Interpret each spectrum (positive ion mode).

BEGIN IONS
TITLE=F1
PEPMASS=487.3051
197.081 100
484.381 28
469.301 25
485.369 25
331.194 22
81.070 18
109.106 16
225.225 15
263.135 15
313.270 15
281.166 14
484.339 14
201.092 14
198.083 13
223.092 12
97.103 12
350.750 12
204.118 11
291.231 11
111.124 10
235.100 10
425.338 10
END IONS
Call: Ion formula probably C29H43O6+. Much of the strong signal is not assigned to this ion. Elutes at 9.3 min.

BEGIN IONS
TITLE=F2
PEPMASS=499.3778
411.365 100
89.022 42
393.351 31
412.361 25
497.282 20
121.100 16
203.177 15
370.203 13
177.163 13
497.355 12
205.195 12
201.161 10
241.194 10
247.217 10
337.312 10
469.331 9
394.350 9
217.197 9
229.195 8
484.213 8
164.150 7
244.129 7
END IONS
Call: Ion formula probably C32H51O4+. (p = 0.81). Elutes at 9.5 min.

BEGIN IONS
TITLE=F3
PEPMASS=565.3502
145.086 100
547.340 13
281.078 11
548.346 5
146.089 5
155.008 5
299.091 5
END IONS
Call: Mass differences fit H2O to 547.340. Ion C28H54O9P+, likely [M+H]+ of C28H53O9P; structure open. (p = 0.97). Elutes at 9.5 min.

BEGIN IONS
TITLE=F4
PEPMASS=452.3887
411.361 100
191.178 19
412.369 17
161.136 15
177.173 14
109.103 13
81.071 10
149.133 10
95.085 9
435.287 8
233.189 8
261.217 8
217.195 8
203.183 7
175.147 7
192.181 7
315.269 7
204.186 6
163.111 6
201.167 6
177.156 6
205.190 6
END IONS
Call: Ion formula probably C31H50NO+. (p = 0.60). Elutes at 9.5 min.

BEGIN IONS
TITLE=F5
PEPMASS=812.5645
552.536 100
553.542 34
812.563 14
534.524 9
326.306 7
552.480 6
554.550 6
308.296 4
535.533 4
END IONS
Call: Ion C41H83NO12P+, likely [M+H]+ of C41H82NO12P; structure open. (p = 0.82). Elutes at 9.6 min.

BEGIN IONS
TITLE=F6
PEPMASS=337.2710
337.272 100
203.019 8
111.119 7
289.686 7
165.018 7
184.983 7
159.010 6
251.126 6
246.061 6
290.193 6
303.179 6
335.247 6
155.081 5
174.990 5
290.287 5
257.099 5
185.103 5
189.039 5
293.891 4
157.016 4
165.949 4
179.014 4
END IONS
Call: Ion formula probably C19H38NaO3+. Another ion of the same compound would help confirm this. Elutes at 9.6 min.

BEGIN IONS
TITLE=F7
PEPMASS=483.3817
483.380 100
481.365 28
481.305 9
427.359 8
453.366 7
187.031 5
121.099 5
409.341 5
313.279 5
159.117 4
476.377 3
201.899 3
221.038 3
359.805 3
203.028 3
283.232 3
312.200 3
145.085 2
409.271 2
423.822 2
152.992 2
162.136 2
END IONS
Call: Low-mass fragments fit 159.117 C12H15+. Elutes at 9.6 min.

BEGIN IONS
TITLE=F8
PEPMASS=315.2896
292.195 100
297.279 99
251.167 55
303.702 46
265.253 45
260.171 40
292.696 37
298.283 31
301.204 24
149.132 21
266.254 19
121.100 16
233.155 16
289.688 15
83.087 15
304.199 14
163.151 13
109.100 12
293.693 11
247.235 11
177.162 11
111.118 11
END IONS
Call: Mass differences fit H2O to 297.279. Ion formula probably C19H39O3+. Much of the strong signal is not assigned to this ion. Elutes at 9.7 min.

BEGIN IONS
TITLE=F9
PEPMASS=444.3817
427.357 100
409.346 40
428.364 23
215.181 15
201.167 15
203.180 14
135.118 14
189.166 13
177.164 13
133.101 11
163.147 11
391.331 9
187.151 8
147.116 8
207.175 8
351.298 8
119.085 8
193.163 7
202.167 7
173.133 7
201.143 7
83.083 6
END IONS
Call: Mass differences fit NH3 to 427.357, H2O + NH3 to 409.346. Composition C29H50NO2+; not identified further. A better scan would help confirm this. (p = 0.92). Elutes at 9.7 min.

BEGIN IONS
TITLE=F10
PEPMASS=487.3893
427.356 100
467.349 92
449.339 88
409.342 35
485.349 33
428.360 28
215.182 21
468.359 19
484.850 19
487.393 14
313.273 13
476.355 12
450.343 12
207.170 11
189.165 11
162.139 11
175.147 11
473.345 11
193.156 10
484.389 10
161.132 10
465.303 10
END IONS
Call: Mass differences fit C6H6 to 409.342. Ion C30H51N2O3+, likely [M+H]+ of C30H50N2O3; structure open. Much of the strong signal is not assigned to this ion. Elutes at 9.7 min.

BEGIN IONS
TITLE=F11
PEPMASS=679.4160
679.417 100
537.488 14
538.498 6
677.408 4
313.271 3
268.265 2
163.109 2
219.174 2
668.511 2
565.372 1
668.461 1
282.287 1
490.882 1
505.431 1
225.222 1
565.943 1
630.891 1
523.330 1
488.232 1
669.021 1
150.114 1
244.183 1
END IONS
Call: Composition C39H60NaO8+; not identified further. Another ion of the same compound would help confirm this. Elutes at 9.8 min.

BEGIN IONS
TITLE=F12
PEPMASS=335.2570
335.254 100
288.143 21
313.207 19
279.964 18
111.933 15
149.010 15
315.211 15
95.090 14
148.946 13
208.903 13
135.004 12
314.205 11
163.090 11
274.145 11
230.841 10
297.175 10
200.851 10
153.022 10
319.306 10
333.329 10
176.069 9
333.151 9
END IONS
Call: Ion formula probably C19H36NaO3+. Another ion of the same compound would help confirm this. Much of the strong signal is not assigned to this ion. Elutes at 9.9 min.

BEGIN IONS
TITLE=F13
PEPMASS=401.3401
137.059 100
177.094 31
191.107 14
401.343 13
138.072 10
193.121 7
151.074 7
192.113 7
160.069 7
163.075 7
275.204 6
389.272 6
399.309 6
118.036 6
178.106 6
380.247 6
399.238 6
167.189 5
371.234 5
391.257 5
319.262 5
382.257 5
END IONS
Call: Composition C27H45O2+; not identified further. A better scan would help confirm this. (p = 0.98). Elutes at 10.0 min.
Candidates for C27H44O2 [M+H]+, with the chance of each: CC(=CCCC1(C)CCc2cc(O)cc(C)c2O1)CCCC(C)CCCC(C)C, p=0.30; not listed, p=0.70

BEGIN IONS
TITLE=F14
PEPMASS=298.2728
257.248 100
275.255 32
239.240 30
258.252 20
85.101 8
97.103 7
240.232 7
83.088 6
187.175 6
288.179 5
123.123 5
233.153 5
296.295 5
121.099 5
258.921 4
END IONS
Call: Ion formula probably C18H36NO2+. A better scan would help confirm this. (p = 0.85). Elutes at 10.1 min.

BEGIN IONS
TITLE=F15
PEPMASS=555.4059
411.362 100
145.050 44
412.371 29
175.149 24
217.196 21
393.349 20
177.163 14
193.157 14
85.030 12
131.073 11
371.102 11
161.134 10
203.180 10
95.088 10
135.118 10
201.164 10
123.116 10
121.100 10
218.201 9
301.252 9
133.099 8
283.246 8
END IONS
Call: Ion formula probably C35H55O5+. (p = 0.55). Elutes at 10.2 min.

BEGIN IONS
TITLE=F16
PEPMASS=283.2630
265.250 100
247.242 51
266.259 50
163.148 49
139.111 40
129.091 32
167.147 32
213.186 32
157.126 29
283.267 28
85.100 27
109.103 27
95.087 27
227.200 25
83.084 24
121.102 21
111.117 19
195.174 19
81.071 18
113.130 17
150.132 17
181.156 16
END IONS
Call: Mass differences fit 2 H2O to 247.242, C4H8 to 227.200. Composition C18H35O2+; not identified further. Elutes at 10.3 min.

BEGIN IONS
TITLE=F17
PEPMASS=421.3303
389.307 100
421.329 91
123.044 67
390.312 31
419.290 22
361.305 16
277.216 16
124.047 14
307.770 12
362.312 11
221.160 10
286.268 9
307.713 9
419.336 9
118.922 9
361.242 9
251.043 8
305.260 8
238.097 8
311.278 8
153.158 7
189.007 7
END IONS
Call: Ion formula probably C26H45O4+. (p = 0.60). Elutes at 10.3 min.

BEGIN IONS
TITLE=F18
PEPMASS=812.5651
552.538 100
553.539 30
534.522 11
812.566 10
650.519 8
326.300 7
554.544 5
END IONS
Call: Ion C41H83NO12P+, likely [M+H]+ of C41H82NO12P; structure open. (p = 0.81). Elutes at 10.3 min.

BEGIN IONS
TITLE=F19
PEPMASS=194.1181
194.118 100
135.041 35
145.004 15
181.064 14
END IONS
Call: Ion formula probably C11H16NO2+. Elutes at 10.4 min.

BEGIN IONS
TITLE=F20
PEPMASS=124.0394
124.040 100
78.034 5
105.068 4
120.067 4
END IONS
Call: Mass differences fit CH2O2 to 78.034. Ion C6H6NO2+, likely [M+H]+ of C6H5NO2; structure open. Elutes at 10.4 min.

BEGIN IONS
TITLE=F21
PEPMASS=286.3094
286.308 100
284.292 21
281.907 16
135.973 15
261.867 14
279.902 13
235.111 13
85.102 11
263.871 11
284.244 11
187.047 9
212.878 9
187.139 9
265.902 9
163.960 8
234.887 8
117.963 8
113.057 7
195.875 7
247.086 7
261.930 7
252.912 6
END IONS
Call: Ion formula probably C18H40NO+. A better scan would help confirm this. Elutes at 10.5 min.

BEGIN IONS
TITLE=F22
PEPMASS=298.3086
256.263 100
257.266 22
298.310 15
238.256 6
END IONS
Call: Mass differences fit C3H6 to 256.263. Ion C19H40NO+, likely [M+H]+ of C19H39NO; structure open. A better scan would help confirm this. (p = 0.83). Elutes at 10.6 min.
Candidates for C19H39NO [M+H]+, with the chance of each: Palmitoylisopropylamide, CCCCCCCCCCCCCCCC(=O)NC(C)C, p=0.30; Hexadecanoic acid propylamide, CCCCCCCCCCCCCCCC(=O)NCCC, p=0.03; not listed, p=0.67

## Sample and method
Organism or sample type: Mus musculus
MS platform: Bruker impact HD (Q-TOF)
Time: embryonic day 17.5
Material: cecum
Study: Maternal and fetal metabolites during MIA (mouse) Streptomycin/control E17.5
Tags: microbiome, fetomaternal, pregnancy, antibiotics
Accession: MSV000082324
